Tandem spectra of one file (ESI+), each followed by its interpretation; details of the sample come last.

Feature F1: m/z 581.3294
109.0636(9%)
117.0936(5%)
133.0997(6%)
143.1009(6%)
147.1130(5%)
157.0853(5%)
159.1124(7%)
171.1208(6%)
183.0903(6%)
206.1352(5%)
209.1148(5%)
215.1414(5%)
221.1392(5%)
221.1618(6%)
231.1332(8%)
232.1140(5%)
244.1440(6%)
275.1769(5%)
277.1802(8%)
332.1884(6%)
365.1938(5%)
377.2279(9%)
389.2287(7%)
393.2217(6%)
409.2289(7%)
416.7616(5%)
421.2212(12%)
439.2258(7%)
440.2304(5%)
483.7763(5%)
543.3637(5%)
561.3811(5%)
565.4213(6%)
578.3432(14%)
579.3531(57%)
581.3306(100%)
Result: Small ions: 159.1124 C7H15N2O2+, 157.0853 C8H13O3+. No confident formula. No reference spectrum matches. Elutes at 318 s.

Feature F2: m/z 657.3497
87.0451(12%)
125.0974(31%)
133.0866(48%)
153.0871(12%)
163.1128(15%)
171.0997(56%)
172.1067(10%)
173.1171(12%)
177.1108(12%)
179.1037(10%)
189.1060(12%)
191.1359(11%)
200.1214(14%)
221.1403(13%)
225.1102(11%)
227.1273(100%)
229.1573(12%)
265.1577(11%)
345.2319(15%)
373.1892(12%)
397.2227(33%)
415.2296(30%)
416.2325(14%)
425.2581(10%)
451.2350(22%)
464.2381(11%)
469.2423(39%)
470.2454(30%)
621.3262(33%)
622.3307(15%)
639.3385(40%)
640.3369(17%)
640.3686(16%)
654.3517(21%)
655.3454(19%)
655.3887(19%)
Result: Precursor loses H2O to 639.3385, 2 H2O to 621.3262. Small ions: 173.1171 C9H17O3+. No confident formula. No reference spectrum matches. Elutes at 313 s.

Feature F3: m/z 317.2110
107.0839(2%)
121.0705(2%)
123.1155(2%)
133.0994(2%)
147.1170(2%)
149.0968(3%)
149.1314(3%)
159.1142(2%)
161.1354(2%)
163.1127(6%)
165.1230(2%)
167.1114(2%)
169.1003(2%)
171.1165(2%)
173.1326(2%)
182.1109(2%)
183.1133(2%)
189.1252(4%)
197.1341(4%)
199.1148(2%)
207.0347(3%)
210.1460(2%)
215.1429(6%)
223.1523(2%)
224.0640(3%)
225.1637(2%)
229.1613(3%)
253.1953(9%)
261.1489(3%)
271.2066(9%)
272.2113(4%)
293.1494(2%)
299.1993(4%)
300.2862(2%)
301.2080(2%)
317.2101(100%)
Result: Likely formula C20H28O3 ([M+H]+, ion C20H29O3+). Elutes at 319 s.

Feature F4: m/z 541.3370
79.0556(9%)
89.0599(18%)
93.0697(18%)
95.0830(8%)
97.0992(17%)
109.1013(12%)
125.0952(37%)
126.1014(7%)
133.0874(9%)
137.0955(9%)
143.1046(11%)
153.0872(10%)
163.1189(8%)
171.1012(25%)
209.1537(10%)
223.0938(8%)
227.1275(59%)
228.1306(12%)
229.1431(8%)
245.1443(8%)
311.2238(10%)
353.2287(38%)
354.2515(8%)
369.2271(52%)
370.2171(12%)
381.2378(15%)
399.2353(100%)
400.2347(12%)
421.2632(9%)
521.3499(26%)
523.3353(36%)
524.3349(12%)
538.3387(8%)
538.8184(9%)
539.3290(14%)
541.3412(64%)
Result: Small ions: 171.1012 C9H15O3+, 137.0955 C9H13O+, 109.1013 C8H13+, 93.0697 C7H9+, 89.0599 C4H9O2+. Possible markers: 89.0599 (polyethylene glycol unit). No confident formula. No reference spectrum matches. Elutes at 320 s.

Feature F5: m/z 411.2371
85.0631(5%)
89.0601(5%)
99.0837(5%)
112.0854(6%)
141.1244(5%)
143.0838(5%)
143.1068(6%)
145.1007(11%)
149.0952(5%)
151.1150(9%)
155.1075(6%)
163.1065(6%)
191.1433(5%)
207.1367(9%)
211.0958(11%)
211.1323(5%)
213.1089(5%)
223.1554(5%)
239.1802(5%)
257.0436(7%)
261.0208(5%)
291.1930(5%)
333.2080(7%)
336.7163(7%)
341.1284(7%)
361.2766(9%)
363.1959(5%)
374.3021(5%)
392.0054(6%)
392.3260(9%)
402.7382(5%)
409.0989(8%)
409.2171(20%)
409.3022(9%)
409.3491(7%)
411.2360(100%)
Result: Tentative composition C22H35O7+. A better scan would help confirm this. Elutes at 317 s.

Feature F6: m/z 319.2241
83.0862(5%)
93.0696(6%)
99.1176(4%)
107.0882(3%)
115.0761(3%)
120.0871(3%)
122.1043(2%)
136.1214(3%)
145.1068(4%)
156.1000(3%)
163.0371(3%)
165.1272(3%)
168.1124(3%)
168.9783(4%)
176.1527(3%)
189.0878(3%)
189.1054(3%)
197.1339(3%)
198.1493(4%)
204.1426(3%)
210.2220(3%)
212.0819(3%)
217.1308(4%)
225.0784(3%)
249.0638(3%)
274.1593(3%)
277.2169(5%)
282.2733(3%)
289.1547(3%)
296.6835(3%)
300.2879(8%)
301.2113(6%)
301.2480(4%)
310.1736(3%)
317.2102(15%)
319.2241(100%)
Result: The ion is C18H32NaO3+. This ion alone may not settle the call. Elutes at 317 s.

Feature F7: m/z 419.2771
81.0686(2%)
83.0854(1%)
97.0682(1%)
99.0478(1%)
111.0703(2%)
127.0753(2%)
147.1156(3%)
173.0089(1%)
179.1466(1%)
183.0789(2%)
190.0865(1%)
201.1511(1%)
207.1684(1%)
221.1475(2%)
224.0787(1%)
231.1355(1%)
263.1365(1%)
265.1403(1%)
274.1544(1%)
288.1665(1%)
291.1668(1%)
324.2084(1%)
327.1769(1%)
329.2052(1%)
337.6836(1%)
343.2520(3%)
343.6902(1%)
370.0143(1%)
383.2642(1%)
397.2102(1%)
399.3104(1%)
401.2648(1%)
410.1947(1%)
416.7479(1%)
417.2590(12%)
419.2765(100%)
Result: Precursor loses H2O to 401.2648. Small ions: 127.0753 C7H11O2+, 83.0854 C6H11+. No confident formula. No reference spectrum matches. Elutes at 314 s.

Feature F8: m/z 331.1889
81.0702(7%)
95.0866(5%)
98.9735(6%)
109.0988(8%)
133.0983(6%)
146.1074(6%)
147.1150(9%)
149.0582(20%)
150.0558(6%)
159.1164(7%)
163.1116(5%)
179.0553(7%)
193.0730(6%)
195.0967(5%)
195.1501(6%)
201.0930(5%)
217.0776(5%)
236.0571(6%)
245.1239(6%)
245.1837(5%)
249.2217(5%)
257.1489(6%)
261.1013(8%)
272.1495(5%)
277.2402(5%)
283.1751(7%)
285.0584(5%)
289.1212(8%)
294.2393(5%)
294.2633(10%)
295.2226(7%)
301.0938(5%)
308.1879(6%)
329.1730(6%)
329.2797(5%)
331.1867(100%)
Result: Tentative composition C18H28NaO4+. A better scan would help confirm this. Elutes at 313 s.

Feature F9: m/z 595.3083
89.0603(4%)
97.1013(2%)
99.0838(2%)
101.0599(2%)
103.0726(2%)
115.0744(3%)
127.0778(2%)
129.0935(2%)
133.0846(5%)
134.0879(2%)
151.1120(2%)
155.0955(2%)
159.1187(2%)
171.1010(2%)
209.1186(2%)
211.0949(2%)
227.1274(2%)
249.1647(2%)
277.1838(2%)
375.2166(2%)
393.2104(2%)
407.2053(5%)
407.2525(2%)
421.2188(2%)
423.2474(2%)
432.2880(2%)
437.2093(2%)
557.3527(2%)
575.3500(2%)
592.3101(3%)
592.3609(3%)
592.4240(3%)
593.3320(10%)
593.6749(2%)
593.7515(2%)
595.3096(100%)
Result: Tentative composition C30H44N4NaO7+. This ion alone may not settle the call. Elutes at 313 s.

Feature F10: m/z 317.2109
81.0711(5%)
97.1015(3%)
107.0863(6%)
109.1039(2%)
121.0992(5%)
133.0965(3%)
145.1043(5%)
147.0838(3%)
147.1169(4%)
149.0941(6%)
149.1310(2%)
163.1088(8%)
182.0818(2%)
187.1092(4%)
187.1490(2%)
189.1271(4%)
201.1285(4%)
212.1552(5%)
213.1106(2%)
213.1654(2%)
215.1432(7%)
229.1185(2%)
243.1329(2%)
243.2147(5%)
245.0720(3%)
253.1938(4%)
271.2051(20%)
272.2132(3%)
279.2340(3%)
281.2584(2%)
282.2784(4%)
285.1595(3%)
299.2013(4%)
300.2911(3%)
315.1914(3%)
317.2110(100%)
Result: The ion is C20H29O3+. Elutes at 321 s.

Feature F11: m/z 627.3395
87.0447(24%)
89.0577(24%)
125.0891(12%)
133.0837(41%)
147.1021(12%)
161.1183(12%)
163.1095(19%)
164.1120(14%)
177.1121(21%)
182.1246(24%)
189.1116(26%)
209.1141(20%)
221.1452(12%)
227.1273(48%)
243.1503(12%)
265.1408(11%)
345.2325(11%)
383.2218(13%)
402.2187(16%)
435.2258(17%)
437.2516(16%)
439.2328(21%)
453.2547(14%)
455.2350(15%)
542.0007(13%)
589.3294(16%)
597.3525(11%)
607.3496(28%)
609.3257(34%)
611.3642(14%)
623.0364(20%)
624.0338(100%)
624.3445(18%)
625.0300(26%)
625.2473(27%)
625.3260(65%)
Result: Tentative composition C33H47N4O8+. The call may need more than this one scan. Elutes at 315 s.

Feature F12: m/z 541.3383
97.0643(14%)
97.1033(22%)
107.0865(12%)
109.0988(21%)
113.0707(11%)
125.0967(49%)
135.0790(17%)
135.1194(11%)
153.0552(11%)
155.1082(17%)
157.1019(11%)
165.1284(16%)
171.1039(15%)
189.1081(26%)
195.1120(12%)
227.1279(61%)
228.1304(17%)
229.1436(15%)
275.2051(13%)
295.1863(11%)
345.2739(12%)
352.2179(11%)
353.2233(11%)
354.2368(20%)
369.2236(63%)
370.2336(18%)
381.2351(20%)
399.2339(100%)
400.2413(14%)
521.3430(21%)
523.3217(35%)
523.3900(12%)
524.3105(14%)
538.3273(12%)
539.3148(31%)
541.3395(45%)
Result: Tentative composition C30H45N4O5+. Elutes at 319 s.

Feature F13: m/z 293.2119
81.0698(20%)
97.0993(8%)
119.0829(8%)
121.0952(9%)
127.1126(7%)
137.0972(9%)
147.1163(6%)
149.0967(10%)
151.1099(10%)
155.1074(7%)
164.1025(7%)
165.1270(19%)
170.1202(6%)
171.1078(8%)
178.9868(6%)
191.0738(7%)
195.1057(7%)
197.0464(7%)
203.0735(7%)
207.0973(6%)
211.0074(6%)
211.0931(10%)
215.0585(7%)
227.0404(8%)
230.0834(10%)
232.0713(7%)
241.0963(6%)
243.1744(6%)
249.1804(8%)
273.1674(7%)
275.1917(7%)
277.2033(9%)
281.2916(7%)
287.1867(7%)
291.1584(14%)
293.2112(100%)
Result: Tentative composition C18H29O3+. A better scan would help confirm this. Elutes at 318 s.

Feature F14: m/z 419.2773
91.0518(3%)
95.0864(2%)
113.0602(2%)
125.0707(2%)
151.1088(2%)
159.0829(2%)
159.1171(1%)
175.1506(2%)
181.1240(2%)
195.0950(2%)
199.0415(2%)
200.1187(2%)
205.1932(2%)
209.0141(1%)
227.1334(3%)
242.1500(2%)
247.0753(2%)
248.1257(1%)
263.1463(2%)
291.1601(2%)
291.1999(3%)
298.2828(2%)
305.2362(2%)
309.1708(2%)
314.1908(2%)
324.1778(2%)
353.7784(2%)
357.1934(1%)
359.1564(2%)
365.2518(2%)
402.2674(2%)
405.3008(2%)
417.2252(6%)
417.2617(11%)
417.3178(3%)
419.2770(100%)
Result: Tentative composition C25H39O5+. A better scan would help confirm this. Elutes at 315 s.

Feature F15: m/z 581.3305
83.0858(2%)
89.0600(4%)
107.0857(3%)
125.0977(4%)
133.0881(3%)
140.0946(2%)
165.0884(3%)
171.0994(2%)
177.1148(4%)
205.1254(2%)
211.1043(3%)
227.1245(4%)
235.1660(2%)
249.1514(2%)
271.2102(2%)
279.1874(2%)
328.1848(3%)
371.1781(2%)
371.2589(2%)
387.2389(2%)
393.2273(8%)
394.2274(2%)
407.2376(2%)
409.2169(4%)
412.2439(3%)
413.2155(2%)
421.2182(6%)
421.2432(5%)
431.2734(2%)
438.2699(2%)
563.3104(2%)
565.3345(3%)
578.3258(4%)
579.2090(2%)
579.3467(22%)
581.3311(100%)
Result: Tentative composition C26H54NaO10S+. The call may need more than this one scan. Elutes at 320 s.

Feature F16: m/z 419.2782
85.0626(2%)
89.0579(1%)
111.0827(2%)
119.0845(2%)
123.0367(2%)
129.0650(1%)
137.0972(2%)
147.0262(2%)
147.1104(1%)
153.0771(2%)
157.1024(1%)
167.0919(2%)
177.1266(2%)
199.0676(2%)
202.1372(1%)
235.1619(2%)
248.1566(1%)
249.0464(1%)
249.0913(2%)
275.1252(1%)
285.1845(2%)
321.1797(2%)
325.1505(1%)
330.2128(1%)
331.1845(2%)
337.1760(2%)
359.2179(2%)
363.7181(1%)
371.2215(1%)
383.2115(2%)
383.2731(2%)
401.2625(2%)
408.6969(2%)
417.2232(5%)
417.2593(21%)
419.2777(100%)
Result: The ion is C25H39O5+. A better scan would help confirm this. Elutes at 314 s.
